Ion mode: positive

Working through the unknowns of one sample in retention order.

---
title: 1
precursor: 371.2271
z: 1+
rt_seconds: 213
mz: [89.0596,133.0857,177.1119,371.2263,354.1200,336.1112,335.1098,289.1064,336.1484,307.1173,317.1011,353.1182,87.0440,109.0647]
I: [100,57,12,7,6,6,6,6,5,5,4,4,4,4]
ion: ["C4H9O2+",null,"C8H17O4+","C16H35O9+ precursor",null,null,null,null,null,null,null,null,null,null]
Assignment: Tentatively Octaethylene glycol, OCCOCCOCCOCCOCCOCCOCCOCCO (C16H34O9, [M+H]+). (p = 0.64).
Ranked candidates for C16H34O9 [M+H]+: Octaethylene glycol, OCCOCCOCCOCCOCCOCCOCCOCCO 0.64; not listed 0.36

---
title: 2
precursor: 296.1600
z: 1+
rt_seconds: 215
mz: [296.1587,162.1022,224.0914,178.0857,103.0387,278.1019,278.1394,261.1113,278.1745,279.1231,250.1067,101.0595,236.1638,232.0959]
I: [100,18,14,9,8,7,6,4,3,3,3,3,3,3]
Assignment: Ranked ion formulas (unconfirmed): C14H22N3O4+ (68% of fragment height). By mass alone: 162.1022 C9H12N3+, 103.0387 C4H7O3+, 101.0595 C5H9O2+.

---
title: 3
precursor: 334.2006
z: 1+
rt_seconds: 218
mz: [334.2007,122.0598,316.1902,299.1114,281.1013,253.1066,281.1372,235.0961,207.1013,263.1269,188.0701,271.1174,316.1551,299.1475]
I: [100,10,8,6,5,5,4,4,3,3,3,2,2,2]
ion: ["C19H28NO4+ precursor","C7H8NO+","C19H26NO3+ (H2O lost)",null,null,null,null,"C13H15O4+ (C6H13N lost)","C12H15O3+","C15H19O4+ (C4H9N lost)","C11H10NO2+",null,null,null]
Assignment: Best ion formula, uncertain: C19H28NO4+. (p = 0.88)

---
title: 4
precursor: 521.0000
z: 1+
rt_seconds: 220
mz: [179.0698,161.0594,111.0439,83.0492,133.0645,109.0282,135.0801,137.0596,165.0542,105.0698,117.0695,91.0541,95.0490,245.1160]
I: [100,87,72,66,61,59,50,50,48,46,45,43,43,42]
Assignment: By mass alone: 135.0801 C9H11O+, 117.0695 C9H9+, 111.0439 C6H7O2+, 109.0282 C6H5O2+, 105.0698 C8H9+, 95.0490 C6H7O+, 91.0541 C7H7+, 83.0492 C5H7O+.

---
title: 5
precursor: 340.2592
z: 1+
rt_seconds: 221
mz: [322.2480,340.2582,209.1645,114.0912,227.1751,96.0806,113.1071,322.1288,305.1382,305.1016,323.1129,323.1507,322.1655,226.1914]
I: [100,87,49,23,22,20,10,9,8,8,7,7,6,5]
ion: ["C18H32N3O2+ (H2O lost)","C18H34N3O3+ precursor","C12H21N2O+","C6H12NO+","C12H23N2O2+","C6H10N+","C6H13N2+",null,null,null,null,null,null,"C12H24N3O+"]
Assignment: Tentatively O=C1CCCCCNC(=O)CCCCCNC(=O)CCCCCN1 (C18H33N3O3, [M+H]+). Likely class: Lactams. (p = 0.68).
Ranked candidates: O=C1CCCCCNC(=O)CCCCCNC(=O)CCCCCN1 as [M+H]+ 0.68; 6-[6-(6-aminohexanoylamino)hexanoylamino]hexanoic acid, NCCCCCC(=O)NCCCCCC(=O)NCCCCCC(=O)O as [M+H-H2O]+ 0.03; not listed 0.29

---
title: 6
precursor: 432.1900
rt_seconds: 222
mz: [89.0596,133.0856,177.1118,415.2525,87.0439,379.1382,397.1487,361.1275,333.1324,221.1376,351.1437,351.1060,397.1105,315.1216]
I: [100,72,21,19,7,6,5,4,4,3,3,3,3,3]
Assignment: By mass alone: 89.0596 C4H9O2+, 87.0439 C4H7O2+.

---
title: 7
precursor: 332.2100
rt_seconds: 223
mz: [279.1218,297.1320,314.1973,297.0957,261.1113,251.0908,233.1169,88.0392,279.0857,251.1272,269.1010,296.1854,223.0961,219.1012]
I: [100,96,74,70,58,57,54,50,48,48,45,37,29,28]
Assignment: Likely calcium adduct ion: CaC16H33N2ONa+. (p = 0.55)

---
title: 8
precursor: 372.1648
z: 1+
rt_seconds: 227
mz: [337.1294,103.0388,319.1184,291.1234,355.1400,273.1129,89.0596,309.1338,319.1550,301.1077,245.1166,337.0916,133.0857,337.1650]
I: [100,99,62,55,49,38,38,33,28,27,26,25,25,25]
ion: [null,"C4H7O3+",null,null,null,null,"C4H9O2+","C16H21O6+ (CH5NO2 lost)",null,"C17H17O5+ (H9NO3 lost)","C15H17O3+",null,null,null]
Assignment: Ion C17H26NO8+, likely [M+NH4]+ of C17H22O8; structure open. (p = 0.98)

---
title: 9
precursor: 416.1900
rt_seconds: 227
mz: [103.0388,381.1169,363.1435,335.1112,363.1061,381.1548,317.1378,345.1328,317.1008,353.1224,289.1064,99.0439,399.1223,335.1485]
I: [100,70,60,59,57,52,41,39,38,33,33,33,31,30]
ion: ["C4H7O3+",null,"C19H23O7+ (2 H2O + NH3 lost)","C17H19O7+ (C2H11NO2 lost)",null,"C19H25O8+ (H2O + NH3 lost)","C18H21O5+ (CH9NO4 lost)","C19H21O6+ (H9NO3 lost)","C17H17O6+ (C2H13NO3 lost)","C17H21O8+ (C2H9NO lost)","C16H17O5+","C5H7O2+",null,"C18H23O6+ (CH7NO3 lost)"]
Assignment: Best ion formula, uncertain: C19H30NO9+. (p = 0.62)

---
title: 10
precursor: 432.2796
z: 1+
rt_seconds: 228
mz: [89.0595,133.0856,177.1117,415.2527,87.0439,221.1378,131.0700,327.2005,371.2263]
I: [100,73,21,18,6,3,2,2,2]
ion: ["C4H9O2+ (*CCOCCO)",null,"C8H17O4+ (*CCOCCOCCOCCO)","C18H39O10+ (NH3 lost)","C4H7O2+",null,null,null,null]
Assignment: [M+NH4]+ of C18H38O10, probably Nonaethylene glycol, OCCOCCOCCOCCOCCOCCOCCOCCOCCO. (p = 0.88).
Ranked candidates for C18H38O10 [M+NH4]+: Nonaethylene glycol, OCCOCCOCCOCCOCCOCCOCCOCCOCCO 0.88; not listed 0.12

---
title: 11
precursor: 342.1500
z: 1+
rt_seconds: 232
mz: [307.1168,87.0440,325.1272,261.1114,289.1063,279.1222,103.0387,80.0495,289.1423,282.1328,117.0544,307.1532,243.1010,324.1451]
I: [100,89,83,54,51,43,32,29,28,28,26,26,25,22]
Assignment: By mass alone: 117.0544 C5H9O3+, 103.0387 C4H7O3+, 87.0440 C4H7O2+, 80.0495 C5H6N+.

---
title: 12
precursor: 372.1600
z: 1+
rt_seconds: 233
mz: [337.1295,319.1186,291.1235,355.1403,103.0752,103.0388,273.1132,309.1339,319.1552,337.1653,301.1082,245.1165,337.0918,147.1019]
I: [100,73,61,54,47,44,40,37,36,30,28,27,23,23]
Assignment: Likely calcium adduct ion: CaC12H32N2O6S+. (p = 0.81)

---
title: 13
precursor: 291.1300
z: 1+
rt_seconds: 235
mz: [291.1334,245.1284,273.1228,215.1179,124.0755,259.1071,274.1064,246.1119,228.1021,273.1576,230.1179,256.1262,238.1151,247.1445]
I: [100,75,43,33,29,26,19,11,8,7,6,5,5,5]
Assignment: By mass alone: 124.0755 C7H10NO+.

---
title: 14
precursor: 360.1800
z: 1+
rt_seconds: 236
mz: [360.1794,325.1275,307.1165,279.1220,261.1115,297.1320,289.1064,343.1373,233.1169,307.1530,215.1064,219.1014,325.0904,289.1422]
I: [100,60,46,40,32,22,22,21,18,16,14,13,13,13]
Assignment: Unassigned.

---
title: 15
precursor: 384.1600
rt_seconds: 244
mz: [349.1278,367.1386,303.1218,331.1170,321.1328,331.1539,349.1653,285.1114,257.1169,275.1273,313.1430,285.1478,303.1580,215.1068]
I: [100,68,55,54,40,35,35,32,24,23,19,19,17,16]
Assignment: Likely calcium adduct ion: CaC13H32N2O6S+. (p = 0.72)

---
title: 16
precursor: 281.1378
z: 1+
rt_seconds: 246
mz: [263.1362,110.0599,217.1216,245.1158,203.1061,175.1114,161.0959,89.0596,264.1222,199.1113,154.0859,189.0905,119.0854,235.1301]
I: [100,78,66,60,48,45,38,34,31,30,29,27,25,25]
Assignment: Neutral losses: 2 H2O to 245.1158, CH2O2 + H2O to 217.1216, C6H10O5 to 119.0854. By mass alone: 119.0854 C9H11+, 110.0599 C6H8NO+, 89.0596 C4H9O2+.

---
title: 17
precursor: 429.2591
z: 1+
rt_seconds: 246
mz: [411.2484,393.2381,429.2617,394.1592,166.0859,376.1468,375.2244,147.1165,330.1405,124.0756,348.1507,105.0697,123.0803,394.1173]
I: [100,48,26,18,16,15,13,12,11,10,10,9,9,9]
ion: ["C21H35N2O6+ (H2O lost)","C21H33N2O5+ (2 H2O lost)","C21H37N2O7+ precursor",null,"C9H12NO2+",null,null,"C11H15+","C14H22N2O7+•","C7H10NO+",null,"C8H9+","C8H11O+",null]
Assignment: Ion C21H37N2O7+, likely [M+H]+ of C21H36N2O7; structure open. (p = 0.87)

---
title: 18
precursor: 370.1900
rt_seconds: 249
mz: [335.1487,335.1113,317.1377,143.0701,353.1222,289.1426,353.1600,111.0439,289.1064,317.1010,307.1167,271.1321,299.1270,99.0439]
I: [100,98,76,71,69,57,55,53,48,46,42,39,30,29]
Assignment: Likely calcium adduct ion: CaC17H32NO5+. (p = 0.68)

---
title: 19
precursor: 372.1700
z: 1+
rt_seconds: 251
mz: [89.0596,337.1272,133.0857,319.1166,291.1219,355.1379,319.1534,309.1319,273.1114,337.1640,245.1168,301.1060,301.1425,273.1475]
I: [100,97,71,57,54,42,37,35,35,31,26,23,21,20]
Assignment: Likely calcium adduct ion: CaC16H30NO6+. This scan alone may not settle the call. (p = 0.70)

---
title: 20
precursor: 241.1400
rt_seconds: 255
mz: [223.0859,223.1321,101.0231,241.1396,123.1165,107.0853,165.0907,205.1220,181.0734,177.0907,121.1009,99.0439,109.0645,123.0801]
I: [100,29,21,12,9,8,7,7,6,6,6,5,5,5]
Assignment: Unknown.

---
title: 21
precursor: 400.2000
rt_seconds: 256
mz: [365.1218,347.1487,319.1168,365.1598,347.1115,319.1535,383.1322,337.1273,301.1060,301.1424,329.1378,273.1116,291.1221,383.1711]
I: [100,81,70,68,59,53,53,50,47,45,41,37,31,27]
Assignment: Unknown.

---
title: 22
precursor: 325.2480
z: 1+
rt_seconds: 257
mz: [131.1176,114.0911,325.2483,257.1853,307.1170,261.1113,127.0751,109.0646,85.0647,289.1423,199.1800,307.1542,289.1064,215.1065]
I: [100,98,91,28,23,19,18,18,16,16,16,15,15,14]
ion: ["C6H15N2O+","C6H12NO+","C18H33N2O3+ precursor","C13H25N2O3+ (C5H8 lost)",null,null,"C7H11O2+","C7H9O+","C5H9O+",null,"C11H23N2O+",null,null,null]
Assignment: Best ion formula, uncertain: C18H33N2O3+. (p = 0.80)

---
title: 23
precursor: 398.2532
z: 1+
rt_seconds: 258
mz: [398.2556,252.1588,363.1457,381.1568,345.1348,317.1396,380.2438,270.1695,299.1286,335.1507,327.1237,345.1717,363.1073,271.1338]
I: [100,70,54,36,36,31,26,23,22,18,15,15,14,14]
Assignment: No annotation.

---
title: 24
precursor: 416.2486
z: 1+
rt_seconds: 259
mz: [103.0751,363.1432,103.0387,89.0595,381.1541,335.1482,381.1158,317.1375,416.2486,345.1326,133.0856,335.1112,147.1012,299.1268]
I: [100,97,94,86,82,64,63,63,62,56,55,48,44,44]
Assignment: Composition C17H38NO10+; not identified further. This scan alone may not settle the call. Some main peaks are unassigned, so the spectrum may be mixed.

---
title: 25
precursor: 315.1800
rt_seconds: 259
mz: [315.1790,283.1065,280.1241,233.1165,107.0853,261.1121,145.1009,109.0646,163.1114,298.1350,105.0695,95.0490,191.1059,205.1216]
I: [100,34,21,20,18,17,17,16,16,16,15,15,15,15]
ion: ["C16H27O6+ precursor",null,null,"C14H17O3+ (C2H10O3 lost)","C8H11+",null,null,"C7H9O+","C11H15O+",null,"C8H9+","C6H7O+",null,"C13H17O2+"]
Assignment: Best ion formula, uncertain: C16H27O6+. (p = 0.58)

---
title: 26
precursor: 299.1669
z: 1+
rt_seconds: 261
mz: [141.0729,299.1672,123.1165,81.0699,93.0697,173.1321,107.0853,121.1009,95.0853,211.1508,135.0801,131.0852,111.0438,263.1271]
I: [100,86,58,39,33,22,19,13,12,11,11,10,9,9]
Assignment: Ranked ion formulas (unconfirmed): C16H27O3S+ (93% of fragment height). If C16H27O3S+: fragment formulas: 211.1508 C13H23S+, 173.1321 C13H17+, 141.0729 C8H13S+, 135.0801 C9H11O+, 131.0852 C10H11+, 123.1165 C9H15+, 111.0438 C6H7O2+, 107.0853 C8H11+, 95.0853 C7H11+, 93.0697 C7H9+, 81.0699 C6H9+.

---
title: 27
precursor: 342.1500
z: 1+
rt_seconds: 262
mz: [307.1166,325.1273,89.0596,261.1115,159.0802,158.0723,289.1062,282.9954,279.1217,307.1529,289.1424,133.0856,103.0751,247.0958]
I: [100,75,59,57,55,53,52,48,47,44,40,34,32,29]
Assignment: Likely calcium adduct ion: CaC11H30N2O5S+. (p = 0.55)

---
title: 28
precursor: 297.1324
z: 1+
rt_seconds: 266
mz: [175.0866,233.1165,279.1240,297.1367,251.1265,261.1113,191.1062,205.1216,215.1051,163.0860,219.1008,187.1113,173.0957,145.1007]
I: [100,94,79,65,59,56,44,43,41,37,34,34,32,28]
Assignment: Neutral losses: 2 H2O to 261.1113, CH2O2 to 251.1265, CH2O2 + H2O to 233.1165.

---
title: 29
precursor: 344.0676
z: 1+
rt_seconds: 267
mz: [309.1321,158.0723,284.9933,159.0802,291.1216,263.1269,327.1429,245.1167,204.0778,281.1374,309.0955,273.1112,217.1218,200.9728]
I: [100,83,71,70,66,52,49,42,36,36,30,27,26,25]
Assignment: Likely calcium adduct ion: CaC9H22NO8S+. (p = 0.66)
